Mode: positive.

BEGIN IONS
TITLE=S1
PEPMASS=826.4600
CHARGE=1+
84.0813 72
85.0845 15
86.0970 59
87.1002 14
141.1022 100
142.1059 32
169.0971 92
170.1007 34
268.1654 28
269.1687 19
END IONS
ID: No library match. No formula scored well. Low-mass fragments fit 169.0971 C8H13N2O2+, 141.1022 C7H13N2O+, 86.0970 C5H12N+, 84.0813 C5H10N+. RT = 9.0 min

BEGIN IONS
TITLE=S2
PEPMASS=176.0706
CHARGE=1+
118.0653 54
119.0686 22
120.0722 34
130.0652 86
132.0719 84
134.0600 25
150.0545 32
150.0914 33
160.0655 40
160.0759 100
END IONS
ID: Likely formula C10H9NO2 ([M+H]+, ion C10H10NO2+). RT = 8.9 min

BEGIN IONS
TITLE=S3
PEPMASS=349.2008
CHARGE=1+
81.0705 68 C6H9+
91.0547 57 C7H7+
93.0704 60 C7H9+
95.0860 63 C7H11+
105.0703 67 C8H9+
107.0860 55 C8H11+
135.0805 55 C9H11O+
136.0619 100
315.1953 49
333.2070 55
END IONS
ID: Likely formula C20H28O5 ([M+H]+, ion C20H29O5+). (p = 0.92). RT = 9.2 min

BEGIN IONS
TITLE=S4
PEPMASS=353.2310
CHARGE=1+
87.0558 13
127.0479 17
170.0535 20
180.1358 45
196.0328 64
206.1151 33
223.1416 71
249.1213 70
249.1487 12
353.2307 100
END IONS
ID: Best ion formula, uncertain: C20H33O5+. This scan alone may not settle the call. RT = 9.2 min

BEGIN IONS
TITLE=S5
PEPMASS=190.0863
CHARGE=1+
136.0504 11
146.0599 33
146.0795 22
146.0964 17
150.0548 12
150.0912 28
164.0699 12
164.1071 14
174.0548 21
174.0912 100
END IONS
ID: The ion is C11H12NO2+. RT = 9.0 min

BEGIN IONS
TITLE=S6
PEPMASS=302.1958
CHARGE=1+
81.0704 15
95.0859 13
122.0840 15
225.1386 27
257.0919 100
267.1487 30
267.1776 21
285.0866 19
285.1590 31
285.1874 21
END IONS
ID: Best ion formula, uncertain: C15H28NO5+. This scan alone may not settle the call. Some main peaks are unassigned, so the spectrum may be mixed. RT = 9.2 min

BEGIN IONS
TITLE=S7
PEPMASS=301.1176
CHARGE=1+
210.0912 8 C14H12NO+ (loss of C2H5NO3)
212.0924 14 C10H14NO4+ (loss of C6H3N)
213.1019 16 C13H13N2O+ (loss of C3H4O3)
226.0732 14 C13H10N2O2+•
227.1176 29 C14H15N2O+ (loss of C2H2O3)
240.0889 20 C14H12N2O2+•
241.0969 74 C14H13N2O2+ (loss of C2H4O2)
255.1125 100 C15H15N2O2+ (loss of CH2O2)
283.1073 81 C16H15N2O3+ (loss of H2O)
301.1168 19 C16H17N2O4+ precursor
END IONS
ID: Likely formula C16H16N2O4 ([M+H]+, ion C16H17N2O4+). (p = 0.88). RT = 8.9 min.
Candidates for C16H16N2O4 [M+H]+, with the chance of each: C=CC1=C(C)C(=CC2=NC(=O)C(CCC(=O)O)=C2C)NC1=O: 15%; other: 85%

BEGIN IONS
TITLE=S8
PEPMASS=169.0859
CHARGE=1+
81.0705 18 C6H9+ (loss of C3H4O3)
83.0133 89 C4H3O2+ (loss of C5H10O)
83.0497 15 C5H7O+ (loss of C4H6O2)
97.0289 13 C5H5O2+ (loss of C4H8O)
97.0653 23 C6H9O+ (loss of C3H4O2)
101.0238 73 C4H5O3+ (loss of C5H8)
107.0859 35 C8H11+ (loss of CH2O3)
125.0963 92 C8H13O+ (loss of CO2)
143.0855 15
153.0910 100
END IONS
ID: The ion is C9H13O3+. (p = 0.99). RT = 9.2 min

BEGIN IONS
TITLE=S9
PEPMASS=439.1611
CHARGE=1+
107.0495 16 C7H7O+
113.0712 14 C5H9N2O+
188.0705 21 C11H10NO2+
218.0920 12 C11H12N3O2+
219.1128 33 C12H15N2O2+
247.1076 100 C13H15N2O3+
362.1135 14 C20H16N3O4+ (loss of C2H7NO2)
403.2452 14
421.1508 40 C22H21N4O5+ (loss of H2O)
421.2551 34
END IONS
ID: Tentatively O-thaxtomin A, CN1C(=O)C(O)(Cc2ccccc2O)N(C)C(=O)C1Cc1c[nH]c2cccc([N+](=O)[O-])c12 or a related isomer (C22H22N4O6, [M+H]+). Class: Carboxylic acids and derivatives. (p = 0.51). RT = 9.3 min

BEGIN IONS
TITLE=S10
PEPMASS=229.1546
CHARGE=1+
83.0497 20 C5H7O+
83.0860 9 C6H11+
112.0760 10 C6H10NO+
142.1590 10 C9H20N+ (loss of C2HNO3)
154.0862 11 C8H12NO2+ (loss of C3H9NO)
168.1382 100 C10H18NO+ (loss of CH3NO2)
185.1647 10 C10H21N2O+ (loss of CO2)
213.1023 10
213.1596 25
214.1436 21
END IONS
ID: Best ion formula, uncertain: C11H21N2O3+. (p = 0.77). RT = 9.2 min

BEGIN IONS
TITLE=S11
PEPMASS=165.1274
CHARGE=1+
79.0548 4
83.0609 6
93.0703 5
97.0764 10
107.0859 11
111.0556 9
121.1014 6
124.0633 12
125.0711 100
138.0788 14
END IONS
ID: The ion is C11H17O+. Some main peaks are unassigned, so the spectrum may be mixed. RT = 9.1 min

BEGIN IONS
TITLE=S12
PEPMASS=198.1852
72.0451 10 C3H6NO+
81.0705 4 C6H9+
83.0861 60 C6H11+
97.1016 21 C7H13+
109.1015 6 C8H13+ (loss of C4H11NO)
123.0335 5
155.1066 11
156.1393 5 C9H18NO+ (loss of C3H6)
156.1747 100 C10H22N+ (loss of C2H2O)
198.1852 32 C12H24NO+ precursor
END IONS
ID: Likely formula C12H23NO ([M+H]+, ion C12H24NO+). (p = 0.84). RT = 9.0 min

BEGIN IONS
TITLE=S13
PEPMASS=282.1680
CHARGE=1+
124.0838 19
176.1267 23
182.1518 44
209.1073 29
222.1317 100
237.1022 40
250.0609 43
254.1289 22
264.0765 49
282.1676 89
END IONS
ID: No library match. No formula scored well. RT = 9.1 min

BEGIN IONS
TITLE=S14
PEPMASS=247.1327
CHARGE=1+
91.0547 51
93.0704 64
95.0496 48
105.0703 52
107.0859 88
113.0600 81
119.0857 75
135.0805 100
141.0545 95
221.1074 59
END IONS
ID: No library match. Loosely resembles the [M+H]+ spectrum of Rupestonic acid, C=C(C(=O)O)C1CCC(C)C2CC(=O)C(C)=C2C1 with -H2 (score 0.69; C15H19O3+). Candidate ion formulas, none certain: C15H19O3+ (81% of fragment height). If C15H19O3+: fragment formulas: 141.0545 C7H9O3+, 135.0805 C9H11O+, 119.0857 C9H11+, 113.0600 C6H9O2+, 107.0859 C8H11+, 105.0703 C8H9+, 95.0496 C6H7O+, 93.0704 C7H9+, 91.0547 C7H7+. RT = 9.2 min

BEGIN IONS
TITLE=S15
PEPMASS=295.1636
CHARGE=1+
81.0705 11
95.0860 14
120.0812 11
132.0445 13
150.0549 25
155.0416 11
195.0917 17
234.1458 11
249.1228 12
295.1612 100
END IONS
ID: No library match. No formula scored well. Mass differences fit C2H6O to 249.1228. Low-mass fragments fit 150.0549 C8H8NO2+, 95.0860 C7H11+. RT = 8.9 min

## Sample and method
Organism or sample type: Streptomyces scabies
Mass spectrometer: Q Exactive
Genotype: wild type
Medium: MYM
Extract: methanol
Dataset: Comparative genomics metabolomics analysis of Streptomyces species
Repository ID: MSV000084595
